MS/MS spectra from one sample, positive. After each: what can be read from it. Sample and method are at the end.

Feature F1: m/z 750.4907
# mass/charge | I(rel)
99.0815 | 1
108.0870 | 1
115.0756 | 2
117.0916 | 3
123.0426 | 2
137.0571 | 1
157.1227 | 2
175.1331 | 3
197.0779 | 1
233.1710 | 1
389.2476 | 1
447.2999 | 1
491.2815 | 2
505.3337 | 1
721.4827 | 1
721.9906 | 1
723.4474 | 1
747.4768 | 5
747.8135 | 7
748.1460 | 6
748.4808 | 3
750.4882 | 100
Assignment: Low-mass fragments fit 99.0815 C6H11O+. Retention 8.6 min.

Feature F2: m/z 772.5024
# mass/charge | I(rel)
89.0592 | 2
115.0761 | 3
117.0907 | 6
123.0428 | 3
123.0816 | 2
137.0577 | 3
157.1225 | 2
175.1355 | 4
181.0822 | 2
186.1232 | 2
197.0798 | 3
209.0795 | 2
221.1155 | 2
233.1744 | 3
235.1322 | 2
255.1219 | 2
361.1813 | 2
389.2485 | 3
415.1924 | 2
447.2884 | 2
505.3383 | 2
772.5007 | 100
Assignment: Low-mass fragments fit 123.0816 C8H11O+. Retention 8.6 min.

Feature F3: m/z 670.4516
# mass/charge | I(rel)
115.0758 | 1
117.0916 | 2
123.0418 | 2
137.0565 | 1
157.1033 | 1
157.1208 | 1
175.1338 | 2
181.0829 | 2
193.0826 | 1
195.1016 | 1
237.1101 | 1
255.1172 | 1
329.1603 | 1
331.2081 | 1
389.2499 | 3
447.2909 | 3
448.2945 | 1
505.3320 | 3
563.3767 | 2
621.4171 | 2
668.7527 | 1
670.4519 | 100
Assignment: Unknown. Retention 8.6 min.

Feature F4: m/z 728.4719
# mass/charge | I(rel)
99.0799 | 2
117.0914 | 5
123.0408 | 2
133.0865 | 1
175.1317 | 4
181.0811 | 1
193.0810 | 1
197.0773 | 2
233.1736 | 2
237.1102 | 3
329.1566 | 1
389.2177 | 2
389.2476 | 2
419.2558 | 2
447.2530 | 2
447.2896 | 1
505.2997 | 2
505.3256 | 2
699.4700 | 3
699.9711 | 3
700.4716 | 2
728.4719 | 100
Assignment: No annotation. Retention 8.7 min.

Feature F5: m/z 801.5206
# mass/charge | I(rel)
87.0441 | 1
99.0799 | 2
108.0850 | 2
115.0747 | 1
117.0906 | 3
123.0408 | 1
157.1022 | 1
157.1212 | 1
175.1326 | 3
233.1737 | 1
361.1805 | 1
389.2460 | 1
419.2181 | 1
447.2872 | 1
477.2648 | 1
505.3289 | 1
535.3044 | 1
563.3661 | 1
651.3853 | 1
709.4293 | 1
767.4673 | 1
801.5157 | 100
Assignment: Low-mass fragments fit 157.1022 C12H13+, 87.0441 C4H7O2+. Retention 8.7 min.

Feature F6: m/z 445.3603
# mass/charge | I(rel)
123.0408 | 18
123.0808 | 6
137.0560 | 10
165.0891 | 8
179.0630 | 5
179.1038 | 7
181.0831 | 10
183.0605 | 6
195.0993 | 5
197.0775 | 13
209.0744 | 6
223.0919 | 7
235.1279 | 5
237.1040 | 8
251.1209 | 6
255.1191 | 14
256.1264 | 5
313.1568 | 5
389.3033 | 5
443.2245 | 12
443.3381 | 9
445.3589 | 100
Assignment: Not annotated. Retention 8.8 min.

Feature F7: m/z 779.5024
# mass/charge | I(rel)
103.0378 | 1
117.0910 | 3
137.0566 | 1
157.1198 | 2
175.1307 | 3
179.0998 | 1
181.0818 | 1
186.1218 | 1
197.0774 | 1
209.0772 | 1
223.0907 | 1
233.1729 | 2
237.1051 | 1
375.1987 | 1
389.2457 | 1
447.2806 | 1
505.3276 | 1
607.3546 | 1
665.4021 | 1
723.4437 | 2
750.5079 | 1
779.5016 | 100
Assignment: Losses from the precursor: C4H8 to 723.4437. Retention 8.8 min.

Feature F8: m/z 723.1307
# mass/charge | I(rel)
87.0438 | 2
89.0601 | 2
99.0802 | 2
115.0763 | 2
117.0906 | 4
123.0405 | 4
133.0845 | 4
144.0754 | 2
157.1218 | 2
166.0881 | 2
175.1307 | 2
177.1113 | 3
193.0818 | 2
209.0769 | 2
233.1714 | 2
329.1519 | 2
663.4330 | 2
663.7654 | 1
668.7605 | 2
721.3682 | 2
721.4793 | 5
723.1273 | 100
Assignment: Low-mass fragments fit 166.0881 C9H12NO2+, 115.0763 C6H11O2+, 89.0601 C4H9O2+, 87.0438 C4H7O2+. Commonly read as 89.0601 (polyethylene glycol unit), though other structures fit. Retention 8.9 min.

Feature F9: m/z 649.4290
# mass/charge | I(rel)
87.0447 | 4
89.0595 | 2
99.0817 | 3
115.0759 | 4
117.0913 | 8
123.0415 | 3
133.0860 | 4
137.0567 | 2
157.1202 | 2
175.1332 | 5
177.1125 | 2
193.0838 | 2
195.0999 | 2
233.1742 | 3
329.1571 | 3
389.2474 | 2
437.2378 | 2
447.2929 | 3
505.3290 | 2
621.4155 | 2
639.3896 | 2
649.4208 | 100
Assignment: Low-mass fragments fit 99.0817 C6H11O+, 89.0595 C4H9O2+, 87.0447 C4H7O2+. Commonly read as 89.0595 (polyethylene glycol unit), though other structures fit. Retention 9.0 min.

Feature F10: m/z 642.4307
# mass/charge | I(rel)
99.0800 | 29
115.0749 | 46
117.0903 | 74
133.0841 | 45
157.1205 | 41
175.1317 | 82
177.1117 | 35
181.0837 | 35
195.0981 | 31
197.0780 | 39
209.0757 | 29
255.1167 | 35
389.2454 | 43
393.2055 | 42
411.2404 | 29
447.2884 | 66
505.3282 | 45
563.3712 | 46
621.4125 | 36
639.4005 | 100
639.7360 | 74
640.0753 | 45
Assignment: Unknown. Retention 9.0 min.

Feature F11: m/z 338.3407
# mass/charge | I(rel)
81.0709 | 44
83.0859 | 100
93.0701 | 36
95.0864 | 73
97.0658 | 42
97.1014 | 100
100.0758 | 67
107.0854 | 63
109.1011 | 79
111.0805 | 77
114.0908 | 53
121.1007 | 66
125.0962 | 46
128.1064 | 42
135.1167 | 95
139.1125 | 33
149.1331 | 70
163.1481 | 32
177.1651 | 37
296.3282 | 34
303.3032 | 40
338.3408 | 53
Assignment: Losses from the precursor: H2O + NH3 to 303.3032. Low-mass fragments fit 109.1011 C8H13+, 107.0854 C8H11+, 97.1014 C7H13+, 97.0658 C6H9O+, 95.0864 C7H11+, 93.0701 C7H9+, 83.0859 C6H11+, 81.0709 C6H9+. Retention 9.2 min.

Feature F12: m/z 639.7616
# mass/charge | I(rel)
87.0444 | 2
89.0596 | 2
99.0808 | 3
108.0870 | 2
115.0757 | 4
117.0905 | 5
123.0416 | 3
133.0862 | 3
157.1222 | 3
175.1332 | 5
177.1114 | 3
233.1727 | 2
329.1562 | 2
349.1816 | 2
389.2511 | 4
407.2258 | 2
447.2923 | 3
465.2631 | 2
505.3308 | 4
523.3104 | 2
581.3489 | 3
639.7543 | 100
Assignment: Low-mass fragments fit 89.0596 C4H9O2+, 87.0444 C4H7O2+. Commonly read as 89.0596 (polyethylene glycol unit), though other structures fit. Retention 9.2 min.

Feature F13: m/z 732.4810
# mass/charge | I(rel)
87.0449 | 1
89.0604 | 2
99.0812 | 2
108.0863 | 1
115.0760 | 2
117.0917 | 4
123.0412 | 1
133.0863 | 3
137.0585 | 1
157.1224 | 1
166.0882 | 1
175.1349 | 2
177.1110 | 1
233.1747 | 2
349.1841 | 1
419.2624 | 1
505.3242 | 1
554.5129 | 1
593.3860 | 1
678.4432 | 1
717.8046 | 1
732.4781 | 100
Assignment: Low-mass fragments fit 166.0882 C9H12NO2+, 89.0604 C4H9O2+, 87.0449 C4H7O2+. Commonly read as 89.0604 (polyethylene glycol unit), though other structures fit. Retention 9.2 min.

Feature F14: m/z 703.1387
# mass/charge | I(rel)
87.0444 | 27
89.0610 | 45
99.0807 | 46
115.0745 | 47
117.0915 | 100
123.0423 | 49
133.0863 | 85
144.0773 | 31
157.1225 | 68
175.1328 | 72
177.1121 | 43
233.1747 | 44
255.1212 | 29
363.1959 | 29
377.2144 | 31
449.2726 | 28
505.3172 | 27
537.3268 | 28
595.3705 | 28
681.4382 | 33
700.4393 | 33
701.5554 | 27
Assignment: Low-mass fragments fit 144.0773 C5H10N3O2+, 89.0610 C4H9O2+, 87.0444 C4H7O2+. Commonly read as 89.0610 (polyethylene glycol unit), though other structures fit. Retention 9.3 min.

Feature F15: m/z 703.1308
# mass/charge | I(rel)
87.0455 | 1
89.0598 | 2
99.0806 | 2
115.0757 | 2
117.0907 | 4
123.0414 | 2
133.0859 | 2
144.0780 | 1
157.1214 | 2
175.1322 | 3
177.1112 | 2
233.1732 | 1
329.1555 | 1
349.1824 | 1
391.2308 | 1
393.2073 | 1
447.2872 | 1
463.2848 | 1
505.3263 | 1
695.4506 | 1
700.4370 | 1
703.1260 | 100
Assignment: Low-mass fragments fit 89.0598 C4H9O2+, 87.0455 C4H7O2+. Commonly read as 89.0598 (polyethylene glycol unit), though other structures fit. Retention 9.3 min.

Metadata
Source: Mus musculus
Instrument: maXis
Preparation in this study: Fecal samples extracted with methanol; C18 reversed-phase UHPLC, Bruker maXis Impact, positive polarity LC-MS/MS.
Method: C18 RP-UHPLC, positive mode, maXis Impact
Material: feces
Extract: methanol
Dataset: SEED Mouse Fecal
Tags: mouse, fecal, SEED
MassIVE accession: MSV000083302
